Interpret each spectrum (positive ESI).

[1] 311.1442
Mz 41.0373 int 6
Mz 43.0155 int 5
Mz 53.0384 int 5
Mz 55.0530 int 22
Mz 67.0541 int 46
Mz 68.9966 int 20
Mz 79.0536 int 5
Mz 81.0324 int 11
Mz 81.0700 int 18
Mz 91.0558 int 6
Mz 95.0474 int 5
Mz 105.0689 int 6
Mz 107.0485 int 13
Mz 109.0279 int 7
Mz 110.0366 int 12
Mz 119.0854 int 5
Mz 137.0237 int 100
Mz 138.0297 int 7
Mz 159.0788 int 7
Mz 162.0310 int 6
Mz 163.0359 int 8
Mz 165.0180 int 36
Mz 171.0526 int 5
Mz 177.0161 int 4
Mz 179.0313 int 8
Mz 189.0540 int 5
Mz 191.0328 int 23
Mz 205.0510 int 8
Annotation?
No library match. No confident formula. Small ions: 119.0854 C9H11+, 81.0700 C6H9+, 67.0541 C5H7+. RT 4.2 min.

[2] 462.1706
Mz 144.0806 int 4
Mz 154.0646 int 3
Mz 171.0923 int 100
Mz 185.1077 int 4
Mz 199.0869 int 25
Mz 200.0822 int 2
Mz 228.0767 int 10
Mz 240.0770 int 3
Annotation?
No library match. Ranked ion formulas (unconfirmed): C18H28N3O11+ (100% of fragment height). RT 4.2 min.

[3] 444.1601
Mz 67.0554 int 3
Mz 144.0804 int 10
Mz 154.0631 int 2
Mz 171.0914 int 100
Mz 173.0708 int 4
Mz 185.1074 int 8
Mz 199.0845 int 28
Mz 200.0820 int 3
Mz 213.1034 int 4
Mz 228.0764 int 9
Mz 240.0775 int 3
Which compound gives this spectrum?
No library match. Ranked ion formulas (unconfirmed): C18H26N3O10+ (87% of fragment height). Small ions: 171.0914 C11H11N2+, 144.0804 C10H10N+. RT 4.2 min.

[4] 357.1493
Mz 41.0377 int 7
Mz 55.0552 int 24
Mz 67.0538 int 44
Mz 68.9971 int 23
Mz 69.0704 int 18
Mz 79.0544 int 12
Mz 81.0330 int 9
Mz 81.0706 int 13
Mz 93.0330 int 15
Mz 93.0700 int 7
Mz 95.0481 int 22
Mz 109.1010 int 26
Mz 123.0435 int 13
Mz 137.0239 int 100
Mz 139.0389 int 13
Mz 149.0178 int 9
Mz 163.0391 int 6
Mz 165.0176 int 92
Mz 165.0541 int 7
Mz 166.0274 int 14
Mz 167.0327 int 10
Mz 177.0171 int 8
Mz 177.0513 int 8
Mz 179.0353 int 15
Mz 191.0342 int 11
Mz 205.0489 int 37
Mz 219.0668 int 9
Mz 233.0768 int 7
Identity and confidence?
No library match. No confident formula. Small ions: 109.1010 C8H13+, 93.0700 C7H9+, 81.0706 C6H9+, 79.0544 C6H7+, 69.0704 C5H9+, 67.0538 C5H7+, 55.0552 C4H7+, 41.0377 C3H5+. RT 4.2 min.

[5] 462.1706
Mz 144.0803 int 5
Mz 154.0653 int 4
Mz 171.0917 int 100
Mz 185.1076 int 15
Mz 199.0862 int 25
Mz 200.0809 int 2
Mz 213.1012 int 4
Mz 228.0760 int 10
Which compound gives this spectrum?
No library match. Ranked ion formulas (unconfirmed): C18H28N3O11+ (97% of fragment height). The first would be C18H27N3O11 as [M+H]+. If C18H28N3O11+: assigned ions: 228.0760 C12H10N3O2+, 199.0862 C12H11N2O+, 185.1076 C12H13N2+, 171.0917 C11H11N2+, 144.0803 C10H10N+. RT 4.2 min.

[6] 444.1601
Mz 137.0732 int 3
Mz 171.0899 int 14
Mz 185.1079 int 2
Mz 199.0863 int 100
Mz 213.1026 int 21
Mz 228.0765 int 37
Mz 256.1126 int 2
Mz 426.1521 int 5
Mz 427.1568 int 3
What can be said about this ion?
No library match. Ranked ion formulas (unconfirmed): C18H26N3O10+ (88% of fragment height). The first would be C18H25N3O10 as [M+H]+. If C18H26N3O10+: assigned ions: 426.1521 C18H24N3O9+, 228.0765 C12H10N3O2+, 213.1026 C13H13N2O+, 199.0863 C12H11N2O+. RT 4.2 min.

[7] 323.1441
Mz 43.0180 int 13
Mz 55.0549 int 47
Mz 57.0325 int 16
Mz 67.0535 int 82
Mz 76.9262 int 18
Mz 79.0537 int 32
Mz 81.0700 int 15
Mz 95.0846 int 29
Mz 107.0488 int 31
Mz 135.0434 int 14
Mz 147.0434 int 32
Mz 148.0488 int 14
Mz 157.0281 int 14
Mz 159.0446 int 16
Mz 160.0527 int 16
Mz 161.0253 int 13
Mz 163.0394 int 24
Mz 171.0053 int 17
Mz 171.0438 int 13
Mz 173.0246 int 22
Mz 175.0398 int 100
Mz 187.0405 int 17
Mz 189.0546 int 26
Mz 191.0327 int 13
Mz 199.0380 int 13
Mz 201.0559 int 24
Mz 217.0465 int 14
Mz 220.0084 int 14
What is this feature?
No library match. No confident formula. Small ions: 81.0700 C6H9+, 79.0537 C6H7+, 67.0535 C5H7+, 57.0325 C3H5O+, 55.0549 C4H7+, 43.0180 C2H3O+. RT 4.2 min.

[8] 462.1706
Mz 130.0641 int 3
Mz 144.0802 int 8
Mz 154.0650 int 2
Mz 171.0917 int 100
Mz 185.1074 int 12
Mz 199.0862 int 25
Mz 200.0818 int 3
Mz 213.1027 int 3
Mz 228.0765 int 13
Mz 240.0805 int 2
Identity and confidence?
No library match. Ranked ion formulas (unconfirmed): C18H28N3O11+ (94% of fragment height). Small ions: 144.0802 C10H10N+. RT 4.3 min.

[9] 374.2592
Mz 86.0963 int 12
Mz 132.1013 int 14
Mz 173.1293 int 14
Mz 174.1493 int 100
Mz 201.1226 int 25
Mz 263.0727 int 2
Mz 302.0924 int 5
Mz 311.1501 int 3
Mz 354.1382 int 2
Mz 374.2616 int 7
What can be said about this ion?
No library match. No confident formula. Small ions: 174.1493 C9H20NO2+, 86.0963 C5H12N+. RT 4.3 min.

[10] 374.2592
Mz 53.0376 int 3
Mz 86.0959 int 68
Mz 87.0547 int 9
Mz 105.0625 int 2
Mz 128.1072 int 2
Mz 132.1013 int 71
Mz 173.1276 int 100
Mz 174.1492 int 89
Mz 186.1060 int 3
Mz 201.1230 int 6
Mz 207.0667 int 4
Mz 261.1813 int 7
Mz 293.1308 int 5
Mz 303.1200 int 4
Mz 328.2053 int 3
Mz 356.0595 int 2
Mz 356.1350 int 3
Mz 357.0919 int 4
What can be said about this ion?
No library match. No confident formula. Small ions: 174.1492 C9H20NO2+, 87.0547 C3H7N2O+, 86.0959 C5H12N+. RT 4.3 min.

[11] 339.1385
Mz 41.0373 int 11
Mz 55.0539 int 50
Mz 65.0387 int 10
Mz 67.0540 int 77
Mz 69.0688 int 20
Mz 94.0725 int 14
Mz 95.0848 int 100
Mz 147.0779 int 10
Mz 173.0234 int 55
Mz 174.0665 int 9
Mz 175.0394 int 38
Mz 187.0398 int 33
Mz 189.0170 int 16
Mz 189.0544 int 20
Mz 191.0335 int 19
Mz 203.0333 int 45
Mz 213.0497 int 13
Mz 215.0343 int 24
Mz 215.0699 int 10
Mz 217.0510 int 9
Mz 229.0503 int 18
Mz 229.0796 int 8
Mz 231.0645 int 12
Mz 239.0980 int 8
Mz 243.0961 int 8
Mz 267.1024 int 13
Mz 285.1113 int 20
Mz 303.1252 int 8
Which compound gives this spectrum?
Likely metal adduct ion. RT 4.3 min.

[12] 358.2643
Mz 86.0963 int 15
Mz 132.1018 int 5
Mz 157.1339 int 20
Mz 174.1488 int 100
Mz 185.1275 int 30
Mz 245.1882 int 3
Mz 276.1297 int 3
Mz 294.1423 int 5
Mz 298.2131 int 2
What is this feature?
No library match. No confident formula. Small ions: 157.1339 C8H17N2O+, 86.0963 C5H12N+. RT 4.3 min.

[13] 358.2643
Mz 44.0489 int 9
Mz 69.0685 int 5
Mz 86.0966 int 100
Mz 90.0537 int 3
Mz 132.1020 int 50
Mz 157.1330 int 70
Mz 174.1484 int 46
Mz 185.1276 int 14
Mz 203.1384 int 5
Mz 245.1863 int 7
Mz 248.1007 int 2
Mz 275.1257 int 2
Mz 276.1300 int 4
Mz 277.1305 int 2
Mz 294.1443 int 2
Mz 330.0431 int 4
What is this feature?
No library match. No confident formula. Small ions: 132.1020 C6H14NO2+, 86.0966 C5H12N+, 44.0489 C2H6N+. RT 4.3 min.

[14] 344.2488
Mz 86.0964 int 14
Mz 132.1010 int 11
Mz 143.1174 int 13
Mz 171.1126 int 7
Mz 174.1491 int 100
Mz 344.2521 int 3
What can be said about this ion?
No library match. No confident formula. Small ions: 86.0964 C5H12N+. RT 4.3 min.

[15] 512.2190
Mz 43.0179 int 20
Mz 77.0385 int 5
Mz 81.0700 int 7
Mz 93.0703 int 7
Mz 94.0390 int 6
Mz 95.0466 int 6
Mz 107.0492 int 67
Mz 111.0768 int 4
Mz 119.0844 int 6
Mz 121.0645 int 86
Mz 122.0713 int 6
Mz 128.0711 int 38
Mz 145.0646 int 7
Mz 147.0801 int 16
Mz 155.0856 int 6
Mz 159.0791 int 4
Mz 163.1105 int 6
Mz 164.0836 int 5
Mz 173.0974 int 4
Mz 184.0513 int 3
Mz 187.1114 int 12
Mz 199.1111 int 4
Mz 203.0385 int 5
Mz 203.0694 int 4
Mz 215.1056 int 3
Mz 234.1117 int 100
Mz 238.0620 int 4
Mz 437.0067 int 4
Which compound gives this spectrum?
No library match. No confident formula. Small ions: 155.0856 C12H11+, 128.0711 C6H10NO2+, 93.0703 C7H9+, 81.0700 C6H9+, 43.0179 C2H3O+. RT 4.3 min.

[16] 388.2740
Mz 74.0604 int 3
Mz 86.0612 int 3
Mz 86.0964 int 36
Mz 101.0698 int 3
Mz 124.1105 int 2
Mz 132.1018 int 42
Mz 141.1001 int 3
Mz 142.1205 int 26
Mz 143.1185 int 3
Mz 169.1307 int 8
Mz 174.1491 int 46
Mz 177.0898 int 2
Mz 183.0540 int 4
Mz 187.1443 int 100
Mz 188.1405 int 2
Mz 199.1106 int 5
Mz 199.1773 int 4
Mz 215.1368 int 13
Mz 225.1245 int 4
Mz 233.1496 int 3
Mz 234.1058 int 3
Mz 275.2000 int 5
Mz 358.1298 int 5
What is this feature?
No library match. No confident formula. Small ions: 174.1491 C9H20NO2+, 86.0964 C5H12N+. RT 4.3 min.

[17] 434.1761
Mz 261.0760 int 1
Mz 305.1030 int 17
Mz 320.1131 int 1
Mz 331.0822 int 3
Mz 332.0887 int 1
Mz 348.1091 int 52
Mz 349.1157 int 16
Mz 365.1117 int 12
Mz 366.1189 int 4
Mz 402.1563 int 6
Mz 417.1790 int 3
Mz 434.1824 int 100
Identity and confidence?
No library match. Ranked ion formulas (unconfirmed): C17H28N3O10+ (78% of fragment height); C18H32N3O5S2+ (85% of fragment height). RT 4.3 min.

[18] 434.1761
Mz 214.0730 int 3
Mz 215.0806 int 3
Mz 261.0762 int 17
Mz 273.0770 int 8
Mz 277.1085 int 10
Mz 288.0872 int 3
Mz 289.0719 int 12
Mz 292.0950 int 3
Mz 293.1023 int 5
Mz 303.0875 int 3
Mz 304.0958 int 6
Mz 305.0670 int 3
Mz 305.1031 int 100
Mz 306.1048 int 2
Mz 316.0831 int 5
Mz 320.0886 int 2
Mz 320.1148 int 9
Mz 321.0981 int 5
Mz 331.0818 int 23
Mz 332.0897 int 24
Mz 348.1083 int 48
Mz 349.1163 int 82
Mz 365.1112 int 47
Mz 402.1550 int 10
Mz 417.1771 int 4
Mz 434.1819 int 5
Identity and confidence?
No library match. Ranked ion formulas (unconfirmed): C18H32N3O5S2+ (96% of fragment height). RT 4.3 min.

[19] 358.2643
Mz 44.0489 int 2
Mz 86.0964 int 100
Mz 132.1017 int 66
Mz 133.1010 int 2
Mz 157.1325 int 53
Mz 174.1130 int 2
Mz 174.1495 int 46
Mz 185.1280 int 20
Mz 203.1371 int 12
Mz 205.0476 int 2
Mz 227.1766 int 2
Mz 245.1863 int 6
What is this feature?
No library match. No confident formula. Small ions: 86.0964 C5H12N+. RT 4.4 min.

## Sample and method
Organism: Penicillium atrosanguineum
Acquired on: 6545 Q-TOF LC/MS
Preparation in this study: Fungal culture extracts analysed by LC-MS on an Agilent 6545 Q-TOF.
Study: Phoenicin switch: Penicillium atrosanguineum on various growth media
